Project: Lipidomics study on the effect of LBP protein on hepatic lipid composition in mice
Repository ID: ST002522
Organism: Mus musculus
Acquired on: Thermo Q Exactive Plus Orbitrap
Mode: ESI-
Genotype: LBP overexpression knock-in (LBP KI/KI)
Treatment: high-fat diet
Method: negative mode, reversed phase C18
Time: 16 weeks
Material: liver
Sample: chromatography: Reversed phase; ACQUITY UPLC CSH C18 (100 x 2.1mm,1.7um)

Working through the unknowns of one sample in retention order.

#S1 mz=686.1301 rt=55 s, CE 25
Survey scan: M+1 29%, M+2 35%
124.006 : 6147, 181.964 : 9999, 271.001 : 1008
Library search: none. Formula: undetermined.

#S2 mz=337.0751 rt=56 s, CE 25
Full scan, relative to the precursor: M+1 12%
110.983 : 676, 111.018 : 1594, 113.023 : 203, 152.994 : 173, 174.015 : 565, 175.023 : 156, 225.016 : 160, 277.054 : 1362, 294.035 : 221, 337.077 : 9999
Ion formula C12H17O11-; adduct and structure open.

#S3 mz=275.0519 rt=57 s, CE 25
89.023 : 4941, 101.023 : 4162, 113.023 : 1263 <C5H5O3->, 119.033 : 1993 <C4H7O4->, 124.005 : 752, 131.033 : 2622 <C5H7O4->, 149.044 : 9999 <C5H9O5->, 179.054 : 830 <C6H11O6- (C2H5ClO2 lost)>, 239.075 : 2883 <C8H15O8- (HCl lost)>, 275.053 : 1722 <C8H16ClO8- (precursor)>
Ion formula probably C8H16ClO8-. Confidence 0.52.
Chance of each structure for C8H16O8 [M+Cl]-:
  OCC(O)C(O)C1OC(O)(CO)C(O)C1O (30%)
  OCC(O)C1OC(O)C(O)(CO)C(O)C1O (4%)
  glycero-galacto-Octulose, OCC(O)C1OC(O)(CO)C(O)C(O)C1O (3%)
  none of these (63%)

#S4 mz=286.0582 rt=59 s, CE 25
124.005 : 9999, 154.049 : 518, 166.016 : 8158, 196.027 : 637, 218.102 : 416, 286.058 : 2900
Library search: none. Ranked ion formulas (unconfirmed): C10H13N3O5P-, score 0.29. Precursor loses C6H10O5 to 124.005.

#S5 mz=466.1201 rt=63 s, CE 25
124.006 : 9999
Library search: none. Ranked ion formulas (unconfirmed): C16H25N3O11P-, score 0.28.

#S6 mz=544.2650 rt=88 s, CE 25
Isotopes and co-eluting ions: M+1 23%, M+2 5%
78.957 : 466, 152.994 : 9999 <C3H6O5P->, 171.005 : 521 <C3H8O6P->, 457.233 : 3300 <C23H38O7P- (C3H5NO2 lost)>, 544.264 : 799 <C26H43NO9P- (precursor)>
A weak lead: LPS 20:4, C26H44NO9P, [M-H]-. Confidence 0.55.

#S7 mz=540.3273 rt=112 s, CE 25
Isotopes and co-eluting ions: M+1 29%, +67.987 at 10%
78.659 : 343, 126.207 : 352, 255.231 : 9999 <C16H31O2->, 446.487 : 336, 480.306 : 4484 <C23H47NO7P- (C2H4O2 lost)>
A weak lead: LPC 16:0, C24H50NO7P, [M+HCOO]-. Confidence 0.58.

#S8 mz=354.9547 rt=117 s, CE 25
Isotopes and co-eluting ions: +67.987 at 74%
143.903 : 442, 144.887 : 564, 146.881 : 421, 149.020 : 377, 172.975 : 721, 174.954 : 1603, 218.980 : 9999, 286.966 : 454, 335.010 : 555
Reads as inorganic or metal-containing ion. Confidence 0.80.

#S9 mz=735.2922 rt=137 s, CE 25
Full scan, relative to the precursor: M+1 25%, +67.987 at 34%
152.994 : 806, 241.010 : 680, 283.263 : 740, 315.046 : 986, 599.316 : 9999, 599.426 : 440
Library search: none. Ranked ion formulas (unconfirmed): C28H52N2O18P-, score 0.20.

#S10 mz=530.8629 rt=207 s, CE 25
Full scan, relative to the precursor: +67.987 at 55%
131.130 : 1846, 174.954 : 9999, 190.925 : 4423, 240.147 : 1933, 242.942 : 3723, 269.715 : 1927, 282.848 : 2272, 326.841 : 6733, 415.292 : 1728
Reads as inorganic or metal-containing ion. Confidence 0.80.

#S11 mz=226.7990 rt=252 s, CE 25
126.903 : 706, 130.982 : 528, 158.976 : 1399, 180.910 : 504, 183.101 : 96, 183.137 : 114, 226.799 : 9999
Reads as inorganic or metal-containing ion. Confidence 0.80.

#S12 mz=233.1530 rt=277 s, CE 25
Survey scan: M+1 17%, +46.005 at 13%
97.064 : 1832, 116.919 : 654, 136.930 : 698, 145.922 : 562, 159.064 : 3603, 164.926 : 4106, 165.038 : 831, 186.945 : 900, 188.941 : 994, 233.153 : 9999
Ion formula probably C15H21O2-. Another ion of the same compound would help confirm this.

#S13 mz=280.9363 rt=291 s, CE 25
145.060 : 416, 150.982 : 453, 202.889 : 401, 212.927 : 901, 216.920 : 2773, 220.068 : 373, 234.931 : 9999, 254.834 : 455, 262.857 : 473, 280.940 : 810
Reads as inorganic or metal-containing ion. Confidence 0.80. The spectrum may be mixed.

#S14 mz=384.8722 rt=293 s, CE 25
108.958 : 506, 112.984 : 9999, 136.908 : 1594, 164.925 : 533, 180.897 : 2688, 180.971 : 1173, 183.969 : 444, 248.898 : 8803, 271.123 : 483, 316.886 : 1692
Reads as inorganic or metal-containing ion. Confidence 0.80. The spectrum may be mixed.

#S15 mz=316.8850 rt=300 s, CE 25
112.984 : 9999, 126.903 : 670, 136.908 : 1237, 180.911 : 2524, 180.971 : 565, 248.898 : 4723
Reads as inorganic or metal-containing ion. Confidence 0.80. The spectrum may be mixed.

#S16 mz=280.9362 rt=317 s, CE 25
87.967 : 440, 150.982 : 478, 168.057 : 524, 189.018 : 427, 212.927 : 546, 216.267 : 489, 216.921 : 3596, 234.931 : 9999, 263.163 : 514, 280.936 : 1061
Reads as inorganic or metal-containing ion. Confidence 0.80. The spectrum may be mixed.

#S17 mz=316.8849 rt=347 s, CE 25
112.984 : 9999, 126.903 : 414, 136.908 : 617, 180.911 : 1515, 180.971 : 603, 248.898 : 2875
Reads as inorganic or metal-containing ion. Confidence 0.80. The spectrum may be mixed.

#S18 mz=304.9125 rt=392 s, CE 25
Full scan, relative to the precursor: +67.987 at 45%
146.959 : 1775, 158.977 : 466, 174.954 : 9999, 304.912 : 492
Reads as inorganic or metal-containing ion. This scan alone may not settle the call. Confidence 0.78.

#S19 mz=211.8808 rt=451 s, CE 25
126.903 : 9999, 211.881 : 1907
Reads as inorganic or metal-containing ion. Confidence 0.65.

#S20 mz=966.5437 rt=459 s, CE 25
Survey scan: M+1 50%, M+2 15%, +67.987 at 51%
112.984 : 9999 <C2H2NaO4->, 144.897 : 1055, 199.113 : 1059, 226.834 : 4372, 400.035 : 1340, 857.752 : 1245
Ion formula probably C52H82NNaO12P-. Another ion of the same compound would help confirm this. Confidence 0.53.

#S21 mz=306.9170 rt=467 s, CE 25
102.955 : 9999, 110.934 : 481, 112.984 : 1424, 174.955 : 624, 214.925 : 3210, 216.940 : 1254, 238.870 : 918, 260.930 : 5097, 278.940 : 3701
Reads as inorganic or metal-containing ion. Confidence 0.80. The spectrum may be mixed.

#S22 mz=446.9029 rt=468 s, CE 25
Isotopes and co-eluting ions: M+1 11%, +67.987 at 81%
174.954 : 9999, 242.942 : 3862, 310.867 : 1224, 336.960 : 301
Reads as inorganic or metal-containing ion. Confidence 0.80.

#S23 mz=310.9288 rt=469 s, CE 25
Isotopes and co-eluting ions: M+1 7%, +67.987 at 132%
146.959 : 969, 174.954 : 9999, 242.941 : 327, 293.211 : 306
Reads as inorganic or metal-containing ion. Confidence 0.80.

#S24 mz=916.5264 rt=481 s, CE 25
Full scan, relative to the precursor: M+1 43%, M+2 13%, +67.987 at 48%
112.984 : 9999 <C2H2NaO4->, 119.055 : 471, 200.966 : 397, 229.770 : 614, 325.290 : 427, 325.337 : 492, 462.833 : 488
Ion formula probably C48H80NNaO12P-. Another ion of the same compound would help confirm this. Confidence 0.54.

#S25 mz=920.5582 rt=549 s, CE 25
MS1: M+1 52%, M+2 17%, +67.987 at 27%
112.984 : 9999 <C2H2NaO4->
Ion formula probably C48H84NNaO12P-. Another ion of the same compound would help confirm this. Confidence 0.87.

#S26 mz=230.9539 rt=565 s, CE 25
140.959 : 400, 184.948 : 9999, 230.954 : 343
Reads as inorganic or metal-containing ion. Confidence 0.80.

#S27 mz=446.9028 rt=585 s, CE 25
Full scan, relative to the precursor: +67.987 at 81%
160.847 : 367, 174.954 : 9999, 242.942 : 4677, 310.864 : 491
Reads as inorganic or metal-containing ion. Confidence 0.80.

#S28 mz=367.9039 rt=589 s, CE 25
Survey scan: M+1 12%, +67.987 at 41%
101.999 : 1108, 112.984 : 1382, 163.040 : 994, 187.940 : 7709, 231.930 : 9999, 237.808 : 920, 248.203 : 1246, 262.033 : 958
Reads as inorganic or metal-containing ion. Confidence 0.80.

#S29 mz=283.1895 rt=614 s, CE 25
163.169 : 548, 221.189 : 1236 <C15H25O- (CH2O3 lost)>, 239.199 : 1076 <C15H27O2- (CO2 lost)>, 265.179 : 2171 <C16H25O3- (H2O lost)>, 283.189 : 9999 <C16H27O4- (precursor)>
C16H27O4-; most likely C16H28O4 as [M-H]-. No structure assigned. Likely class: Fatty Acyls. Confidence 0.99.

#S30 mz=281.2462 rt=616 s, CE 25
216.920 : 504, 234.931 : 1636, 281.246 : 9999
Ion formula C18H33O2-; adduct and structure open. Possibly formed in the source.

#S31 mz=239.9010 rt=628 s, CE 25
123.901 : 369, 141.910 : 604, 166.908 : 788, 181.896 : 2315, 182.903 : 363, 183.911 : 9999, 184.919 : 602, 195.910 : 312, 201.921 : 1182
Reads as inorganic or metal-containing ion. Confidence 0.80.

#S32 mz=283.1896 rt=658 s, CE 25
126.903 : 546, 221.189 : 1278 <C15H25O- (CH2O3 lost)>, 239.201 : 973 <C15H27O2- (CO2 lost)>, 265.179 : 2298 <C16H25O3- (H2O lost)>, 283.189 : 9999 <C16H27O4- (precursor)>
Ion formula probably C16H27O4-. Confidence 0.89.

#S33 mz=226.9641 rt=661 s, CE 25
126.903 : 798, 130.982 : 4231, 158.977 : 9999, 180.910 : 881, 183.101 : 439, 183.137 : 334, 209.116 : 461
Reads as inorganic or metal-containing ion. Confidence 0.80. The spectrum may be mixed.

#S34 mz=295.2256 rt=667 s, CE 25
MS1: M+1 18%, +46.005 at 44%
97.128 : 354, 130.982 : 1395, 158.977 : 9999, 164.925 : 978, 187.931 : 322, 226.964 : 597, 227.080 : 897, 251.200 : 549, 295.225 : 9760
Reads as inorganic or metal-containing ion. Confidence 0.80.
